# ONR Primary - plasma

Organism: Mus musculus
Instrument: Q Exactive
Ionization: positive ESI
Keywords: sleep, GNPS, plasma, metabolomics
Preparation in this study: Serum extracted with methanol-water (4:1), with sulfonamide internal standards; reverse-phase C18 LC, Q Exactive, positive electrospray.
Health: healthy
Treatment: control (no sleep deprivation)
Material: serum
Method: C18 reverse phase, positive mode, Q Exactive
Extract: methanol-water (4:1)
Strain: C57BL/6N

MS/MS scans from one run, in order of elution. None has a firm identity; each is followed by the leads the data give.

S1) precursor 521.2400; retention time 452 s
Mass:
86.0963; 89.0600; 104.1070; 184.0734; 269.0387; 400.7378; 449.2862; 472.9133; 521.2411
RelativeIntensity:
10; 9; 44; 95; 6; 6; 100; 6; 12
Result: Low-mass fragments fit 104.1070 C5H14NO+, 89.0600 C4H9O2+, 86.0963 C5H12N+. Commonly read as 104.1070 (choline), though other structures fit.

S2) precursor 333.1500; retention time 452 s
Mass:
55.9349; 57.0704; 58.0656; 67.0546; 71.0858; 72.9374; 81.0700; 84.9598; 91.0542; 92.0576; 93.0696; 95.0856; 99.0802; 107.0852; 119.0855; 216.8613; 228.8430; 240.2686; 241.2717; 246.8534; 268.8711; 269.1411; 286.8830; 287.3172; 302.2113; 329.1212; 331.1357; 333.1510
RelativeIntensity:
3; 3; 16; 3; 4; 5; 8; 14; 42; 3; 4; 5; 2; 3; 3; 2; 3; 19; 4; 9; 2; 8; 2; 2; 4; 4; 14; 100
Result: Low-mass fragments fit 91.0542 C7H7+, 81.0700 C6H9+, 58.0656 C3H8N+. Commonly read as 91.0542 (benzyl or tropylium), though other structures fit.

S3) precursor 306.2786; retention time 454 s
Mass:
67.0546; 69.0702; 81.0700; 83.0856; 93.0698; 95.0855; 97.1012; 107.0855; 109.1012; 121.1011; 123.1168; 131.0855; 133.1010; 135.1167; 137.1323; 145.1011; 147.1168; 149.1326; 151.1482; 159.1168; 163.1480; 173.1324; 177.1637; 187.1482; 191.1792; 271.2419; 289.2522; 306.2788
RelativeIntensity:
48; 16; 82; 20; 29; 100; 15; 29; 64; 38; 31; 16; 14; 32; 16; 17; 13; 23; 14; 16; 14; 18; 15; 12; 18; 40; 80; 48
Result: Tentatively the lipid FA 20:3 amide (C20H35NO, [M+H]+). (p = 0.65)

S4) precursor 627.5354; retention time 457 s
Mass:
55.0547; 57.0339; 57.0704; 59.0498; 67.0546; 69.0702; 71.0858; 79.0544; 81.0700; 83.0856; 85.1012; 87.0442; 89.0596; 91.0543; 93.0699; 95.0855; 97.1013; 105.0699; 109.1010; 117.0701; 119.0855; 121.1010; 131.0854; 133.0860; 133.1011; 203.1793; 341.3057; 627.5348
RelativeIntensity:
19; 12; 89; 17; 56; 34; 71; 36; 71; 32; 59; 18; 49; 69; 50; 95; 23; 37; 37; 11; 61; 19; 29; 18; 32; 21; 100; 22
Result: Peaks explained: 341.3057 C21H41O3+, 95.0855 C7H11+, 91.0543 C7H7+, 81.0700 C6H9+, 71.0858 C5H11+, 57.0704 C4H9+. Best ion formula, uncertain: C41H71O4+. (p = 0.51)

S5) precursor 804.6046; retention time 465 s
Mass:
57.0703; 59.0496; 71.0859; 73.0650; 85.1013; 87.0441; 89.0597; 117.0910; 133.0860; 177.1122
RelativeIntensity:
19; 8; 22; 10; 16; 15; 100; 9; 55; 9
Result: [M+NH4]+ of C40H82O14; a weak lead is CCCCCCCCCCCCCCOCCOCCOCCOCCOCCOCCOCCOCCOCCOCCOCCOCCOCCO or something close to it. Class: Organooxygen compounds. (p = 0.52).
Possible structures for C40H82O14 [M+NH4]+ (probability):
CCCCCCCCCCCCCCOCCOCCOCCOCCOCCOCCOCCOCCOCCOCCOCCOCCOCCO (0.52)
something else (0.48)

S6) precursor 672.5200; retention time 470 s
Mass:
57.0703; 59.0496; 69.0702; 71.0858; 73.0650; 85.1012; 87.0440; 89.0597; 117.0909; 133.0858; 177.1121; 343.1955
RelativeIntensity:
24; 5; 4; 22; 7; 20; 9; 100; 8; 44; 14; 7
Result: Low-mass fragments fit 133.0858 C6H13O3+, 89.0597 C4H9O2+, 57.0703 C4H9+. Commonly read as 133.0858 (polyethylene glycol unit), 89.0597 (polyethylene glycol unit), though other structures fit.

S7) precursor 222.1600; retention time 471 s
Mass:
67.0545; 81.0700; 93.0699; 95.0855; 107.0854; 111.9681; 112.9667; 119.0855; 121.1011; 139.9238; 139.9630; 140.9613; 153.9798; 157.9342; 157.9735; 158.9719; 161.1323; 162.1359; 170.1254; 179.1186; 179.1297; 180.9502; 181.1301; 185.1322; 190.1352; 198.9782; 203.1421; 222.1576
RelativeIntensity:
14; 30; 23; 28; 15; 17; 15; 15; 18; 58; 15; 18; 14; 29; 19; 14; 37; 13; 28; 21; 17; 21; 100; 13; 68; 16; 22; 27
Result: Low-mass fragments fit 161.1323 C12H17+, 95.0855 C7H11+, 81.0700 C6H9+.

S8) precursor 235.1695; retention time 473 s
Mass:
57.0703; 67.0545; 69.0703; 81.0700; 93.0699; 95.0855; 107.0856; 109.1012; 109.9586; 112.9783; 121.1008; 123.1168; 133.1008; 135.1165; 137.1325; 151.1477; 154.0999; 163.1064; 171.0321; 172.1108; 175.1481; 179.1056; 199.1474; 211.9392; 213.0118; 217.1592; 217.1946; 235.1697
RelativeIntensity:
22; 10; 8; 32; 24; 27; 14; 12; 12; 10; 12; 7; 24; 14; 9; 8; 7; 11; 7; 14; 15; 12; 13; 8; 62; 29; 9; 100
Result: Fragments: 217.1592 C15H21O+, 81.0700 C6H9+. The ion is C15H23O2+. (p = 0.99)

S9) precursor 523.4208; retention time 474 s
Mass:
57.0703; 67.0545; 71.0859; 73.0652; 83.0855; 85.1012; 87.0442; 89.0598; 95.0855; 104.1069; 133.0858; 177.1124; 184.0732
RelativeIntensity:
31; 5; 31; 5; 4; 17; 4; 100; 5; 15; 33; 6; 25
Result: [M+H]+ of C28H58O8; a weak lead is CCCCCCCCCCCCCCOCCOCCOCCOCCOCCOCCOCCO or something close to it. Class: Organooxygen compounds. (p = 0.52).
Possible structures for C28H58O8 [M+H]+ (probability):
CCCCCCCCCCCCCCOCCOCCOCCOCCOCCOCCOCCO (0.29)
CCCCCCCCCCCC(C)COCCOCCOCCOCCOCCOCCOCCO (in silico) (0.03)
something else (0.68)

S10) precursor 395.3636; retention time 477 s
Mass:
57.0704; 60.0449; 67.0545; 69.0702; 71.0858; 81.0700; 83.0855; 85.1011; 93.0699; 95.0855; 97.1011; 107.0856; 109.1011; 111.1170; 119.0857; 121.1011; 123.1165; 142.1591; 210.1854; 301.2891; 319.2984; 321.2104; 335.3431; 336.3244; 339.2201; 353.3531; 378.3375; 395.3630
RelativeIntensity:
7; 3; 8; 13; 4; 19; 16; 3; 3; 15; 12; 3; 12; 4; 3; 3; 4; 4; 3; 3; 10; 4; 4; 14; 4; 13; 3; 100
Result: Peaks explained: 353.3531 C22H45N2O+, 97.1011 C7H13+, 95.0855 C7H11+, 83.0855 C6H11+, 81.0700 C6H9+, 69.0702 C5H9+. Best ion formula, uncertain: C24H47N2O2+. (p = 0.78)

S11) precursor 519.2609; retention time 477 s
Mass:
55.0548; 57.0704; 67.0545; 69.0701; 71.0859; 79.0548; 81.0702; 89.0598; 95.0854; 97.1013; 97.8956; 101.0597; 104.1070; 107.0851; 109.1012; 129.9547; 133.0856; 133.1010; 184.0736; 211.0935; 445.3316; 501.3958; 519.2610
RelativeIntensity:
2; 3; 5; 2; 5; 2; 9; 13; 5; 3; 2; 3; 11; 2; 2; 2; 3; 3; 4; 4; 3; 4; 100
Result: Low-mass fragments fit 104.1070 C5H14NO+, 89.0598 C4H9O2+, 81.0702 C6H9+. Commonly read as 104.1070 (choline), 89.0598 (polyethylene glycol unit), though other structures fit.

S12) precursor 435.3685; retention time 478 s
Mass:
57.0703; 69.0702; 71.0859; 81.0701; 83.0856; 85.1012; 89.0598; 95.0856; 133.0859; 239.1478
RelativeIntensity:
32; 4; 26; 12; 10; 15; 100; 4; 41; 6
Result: Fragments: 71.0859 C5H11+, 57.0703 C4H9+. [M+H]+ of C24H50O6; a weak lead is CCCCCCCCCCCCCCOCCOCCOCCOCCOCCO or something close to it. Class: Organooxygen compounds. (p = 0.52).
Possible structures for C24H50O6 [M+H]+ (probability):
CCCCCCCCCCCCCCOCCOCCOCCOCCOCCO (0.52)
something else (0.48)

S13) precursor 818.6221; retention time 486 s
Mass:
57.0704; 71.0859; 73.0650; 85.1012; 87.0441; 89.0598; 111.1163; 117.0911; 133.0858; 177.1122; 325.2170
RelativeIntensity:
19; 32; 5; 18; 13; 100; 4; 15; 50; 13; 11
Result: [M+NH4]+ of C41H84O14; a weak lead is CCCCCCCCCCCCCCCOCCOCCOCCOCCOCCOCCOCCOCCOCCOCCOCCOCCOCCO or something close to it. Class: Organooxygen compounds. (p = 0.52).
Possible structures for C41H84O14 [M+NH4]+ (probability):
CCCCCCCCCCCCCCCOCCOCCOCCOCCOCCOCCOCCOCCOCCOCCOCCOCCOCCO (0.52)
something else (0.48)

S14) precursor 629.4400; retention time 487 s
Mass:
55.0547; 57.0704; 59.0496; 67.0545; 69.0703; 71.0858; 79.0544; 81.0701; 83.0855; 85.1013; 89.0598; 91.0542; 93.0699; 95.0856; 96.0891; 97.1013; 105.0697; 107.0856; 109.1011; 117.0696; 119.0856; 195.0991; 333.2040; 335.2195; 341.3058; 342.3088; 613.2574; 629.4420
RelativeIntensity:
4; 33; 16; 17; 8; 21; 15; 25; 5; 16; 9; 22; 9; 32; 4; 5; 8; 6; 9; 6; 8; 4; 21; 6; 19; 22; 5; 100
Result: Low-mass fragments fit 95.0856 C7H11+, 81.0701 C6H9+, 57.0704 C4H9+.

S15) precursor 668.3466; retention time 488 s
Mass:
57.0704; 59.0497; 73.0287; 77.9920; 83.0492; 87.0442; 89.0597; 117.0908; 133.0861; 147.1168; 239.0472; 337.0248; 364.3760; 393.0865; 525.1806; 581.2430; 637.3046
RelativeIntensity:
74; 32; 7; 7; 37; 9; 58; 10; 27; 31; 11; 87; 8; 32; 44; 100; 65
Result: Best ion formula, uncertain: C34H56NO8P2+. Another ion of the same compound would help confirm this. (p = 0.76)
